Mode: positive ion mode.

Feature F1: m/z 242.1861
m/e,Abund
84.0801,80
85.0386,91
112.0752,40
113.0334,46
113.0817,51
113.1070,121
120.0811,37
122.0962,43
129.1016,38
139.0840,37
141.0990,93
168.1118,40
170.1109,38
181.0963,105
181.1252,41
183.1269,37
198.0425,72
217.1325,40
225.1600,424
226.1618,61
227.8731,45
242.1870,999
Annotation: Likely formula C12H23N3O2 ([M+H]+, ion C12H24N3O2+). Confidence 0.84. RT = 506 s.
Fragment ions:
m/z 84.0801 C5H10N+
m/z 85.0386 C3H5N2O+
m/z 112.0752 C6H10NO+
m/z 113.0334 C4H5N2O2+
m/z 113.1070 C6H13N2+
m/z 120.0811 C8H10N+
m/z 122.0962 C8H12N+
m/z 129.1016 C6H13N2O+
m/z 168.1118 C8H14N3O+ (C4H10O lost)
m/z 225.1600 C12H21N2O2+ (NH3 lost)
m/z 242.1870 precursor

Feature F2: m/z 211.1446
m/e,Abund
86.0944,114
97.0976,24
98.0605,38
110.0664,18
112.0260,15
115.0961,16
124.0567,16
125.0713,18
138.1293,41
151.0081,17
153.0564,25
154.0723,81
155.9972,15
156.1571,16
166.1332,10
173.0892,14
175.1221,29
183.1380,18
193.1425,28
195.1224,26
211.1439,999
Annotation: Likely formula C11H18N2O2 ([M+H]+, ion C11H19N2O2+). RT = 517 s

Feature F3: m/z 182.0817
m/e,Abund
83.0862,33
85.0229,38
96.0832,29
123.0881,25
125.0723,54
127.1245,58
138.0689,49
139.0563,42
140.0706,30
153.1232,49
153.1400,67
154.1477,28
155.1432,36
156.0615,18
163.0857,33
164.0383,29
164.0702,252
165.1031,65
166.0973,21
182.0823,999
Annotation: Formula candidates: C9H12NO3+ (21% of fragment height). Precursor loses H2O to 164.0702, C2H2O to 140.0706. By mass alone: 140.0706 C7H10NO2+, 83.0862 C6H11+. RT = 529 s

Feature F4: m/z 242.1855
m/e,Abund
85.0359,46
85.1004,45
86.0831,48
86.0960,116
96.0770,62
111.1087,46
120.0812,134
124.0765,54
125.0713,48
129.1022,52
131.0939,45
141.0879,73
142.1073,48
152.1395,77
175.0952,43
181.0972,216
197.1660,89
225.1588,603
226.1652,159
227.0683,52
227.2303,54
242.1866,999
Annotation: Likely formula C12H23N3O2 ([M+H]+, ion C12H24N3O2+). A better scan would help confirm this. Confidence 0.81. RT = 508 s.
Fragment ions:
m/z 85.1004 C6H13+
m/z 86.0960 C5H12N+
m/z 120.0812 C8H10N+
m/z 125.0713 C6H9N2O+
m/z 129.1022 C6H13N2O+
m/z 225.1588 C12H21N2O2+ (NH3 lost)
m/z 242.1866 precursor

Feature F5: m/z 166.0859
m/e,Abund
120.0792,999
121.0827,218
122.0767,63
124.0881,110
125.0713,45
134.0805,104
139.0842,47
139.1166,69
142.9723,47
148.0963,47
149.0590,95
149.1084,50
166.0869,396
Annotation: The ion is C9H12NO2+. RT = 505 s

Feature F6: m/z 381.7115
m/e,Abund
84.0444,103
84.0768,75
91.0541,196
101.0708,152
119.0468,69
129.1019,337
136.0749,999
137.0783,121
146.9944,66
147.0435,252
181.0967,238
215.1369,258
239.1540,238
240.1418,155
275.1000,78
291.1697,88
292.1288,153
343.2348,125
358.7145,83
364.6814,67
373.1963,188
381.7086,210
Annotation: By mass alone: 101.0708 C4H9N2O+, 91.0541 C7H7+, 84.0444 C4H6NO+. RT = 504 s

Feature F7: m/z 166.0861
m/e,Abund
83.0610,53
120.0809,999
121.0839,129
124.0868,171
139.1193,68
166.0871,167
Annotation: Likely formula C9H11NO2 ([M+H]+, ion C9H12NO2+). A better scan would help confirm this. Confidence 0.89. RT = 507 s.
Structure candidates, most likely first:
0.19 Phenylalanine, NC(Cc1ccccc1)C(=O)O as [M+H]+
0.11 Cinnamic acid, O=C(O)C=Cc1ccccc1 as [M+NH4]+
0.70 something else
Fragment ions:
m/z 120.0809 C8H10N+ (CH2O2 lost)
m/z 166.0871 precursor

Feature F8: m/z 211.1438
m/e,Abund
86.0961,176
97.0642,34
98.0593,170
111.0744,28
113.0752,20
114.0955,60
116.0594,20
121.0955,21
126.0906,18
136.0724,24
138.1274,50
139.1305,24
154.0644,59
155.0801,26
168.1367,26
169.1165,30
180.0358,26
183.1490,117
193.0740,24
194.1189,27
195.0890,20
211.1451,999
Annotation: Formula candidates: C11H19N2O2+ (46% of fragment height). Assuming C11H19N2O2+: fragments: 183.1490 C10H19N2O+, 168.1367 C10H18NO+, 155.0801 C7H11N2O2+, 138.1274 C9H16N+, 126.0906 C7H12NO+, 98.0593 C5H8NO+, 97.0642 C6H9O+, 86.0961 C5H12N+. Precursor loses CO to 183.1490, HNCO to 168.1367, C4H8 to 155.0801. RT = 515 s

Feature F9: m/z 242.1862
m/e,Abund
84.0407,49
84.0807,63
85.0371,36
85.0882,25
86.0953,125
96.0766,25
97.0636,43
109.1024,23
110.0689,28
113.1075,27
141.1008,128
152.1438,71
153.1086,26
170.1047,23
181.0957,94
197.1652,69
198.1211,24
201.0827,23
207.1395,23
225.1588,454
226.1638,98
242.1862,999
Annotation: Likely formula C12H23N3O2 ([M+H]+, ion C12H24N3O2+). Confidence 0.79. RT = 507 s.
Fragment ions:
m/z 84.0807 C5H10N+
m/z 86.0953 C5H12N+
m/z 97.0636 C6H9O+
m/z 113.1075 C6H13N2+
m/z 141.1008 C7H13N2O+
m/z 152.1438 C10H18N+ (C2H6N2O2 lost)
m/z 197.1652 C11H21N2O+ (CH3NO lost)
m/z 225.1588 C12H21N2O2+ (NH3 lost)
m/z 242.1862 precursor

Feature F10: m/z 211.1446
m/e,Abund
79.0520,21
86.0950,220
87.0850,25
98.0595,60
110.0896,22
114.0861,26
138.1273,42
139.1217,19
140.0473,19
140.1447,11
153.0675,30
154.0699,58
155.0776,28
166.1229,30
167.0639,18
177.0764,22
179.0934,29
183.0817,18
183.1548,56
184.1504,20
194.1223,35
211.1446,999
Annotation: Likely formula C11H18N2O2 ([M+H]+, ion C11H19N2O2+). RT = 520 s

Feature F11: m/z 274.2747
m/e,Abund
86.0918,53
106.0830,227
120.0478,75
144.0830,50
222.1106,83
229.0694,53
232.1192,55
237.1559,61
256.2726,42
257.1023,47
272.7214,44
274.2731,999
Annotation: Ion formula probably C16H36NO2+. RT = 512 s

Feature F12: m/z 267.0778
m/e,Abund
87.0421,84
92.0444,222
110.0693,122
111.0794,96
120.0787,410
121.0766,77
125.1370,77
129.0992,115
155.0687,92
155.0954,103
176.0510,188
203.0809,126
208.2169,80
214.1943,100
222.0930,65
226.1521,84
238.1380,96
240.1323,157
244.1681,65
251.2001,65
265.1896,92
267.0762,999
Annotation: Ion formula probably C10H16N2NaO3S+. RT = 513 s

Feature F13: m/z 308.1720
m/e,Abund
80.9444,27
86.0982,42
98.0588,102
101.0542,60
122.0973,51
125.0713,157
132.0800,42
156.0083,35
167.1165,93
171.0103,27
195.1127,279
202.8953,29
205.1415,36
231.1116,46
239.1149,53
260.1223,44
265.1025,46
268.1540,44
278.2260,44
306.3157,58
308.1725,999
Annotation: Formula candidates: C14H22N5O3+ (53% of fragment height). By mass alone: 132.0800 C9H10N+, 125.0713 C6H9N2O+. RT = 516 s

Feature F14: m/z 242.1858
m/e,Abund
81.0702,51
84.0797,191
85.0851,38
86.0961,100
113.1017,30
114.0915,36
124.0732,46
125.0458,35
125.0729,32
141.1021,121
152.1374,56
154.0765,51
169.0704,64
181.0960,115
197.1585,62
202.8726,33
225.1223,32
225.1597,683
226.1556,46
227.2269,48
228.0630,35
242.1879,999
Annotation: Formula candidates: C12H24N3O2+ (51% of fragment height). If right, neutral C12H23N3O2, [M+H]+. Assuming C12H24N3O2+: fragment formulas: 226.1556 C11H20N3O2+, 225.1597 C12H21N2O2+, 141.1021 C7H13N2O+, 114.0915 C6H12NO+, 86.0961 C5H12N+, 84.0797 C5H10N+, 81.0702 C6H9+. RT = 504 s

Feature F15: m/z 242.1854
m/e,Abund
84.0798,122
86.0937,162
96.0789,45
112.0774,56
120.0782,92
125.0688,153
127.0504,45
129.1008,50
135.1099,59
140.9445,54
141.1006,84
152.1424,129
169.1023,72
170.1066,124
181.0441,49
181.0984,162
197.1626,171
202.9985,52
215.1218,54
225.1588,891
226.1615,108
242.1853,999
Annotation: Ion formula probably C12H24N3O2+. A better scan would help confirm this. Confidence 0.82. RT = 502 s.
Fragment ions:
m/z 84.0798 C5H10N+
m/z 127.0504 C5H7N2O2+
m/z 129.1008 C6H13N2O+
m/z 152.1424 C10H18N+ (C2H6N2O2 lost)
m/z 225.1588 C12H21N2O2+ (NH3 lost)
m/z 242.1853 precursor

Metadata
Study organism: Escherichia coli
Mass spectrometer: maXis 4G
Preparation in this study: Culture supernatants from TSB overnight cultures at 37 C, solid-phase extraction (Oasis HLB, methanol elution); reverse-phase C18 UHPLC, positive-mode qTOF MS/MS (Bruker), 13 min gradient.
Extract: solid-phase extraction, methanol eluate
Material: culture supernatant
Medium: tryptic soy broth
Dataset: AMG Bloom Attack
Tags: bacteria, cultures, bloom
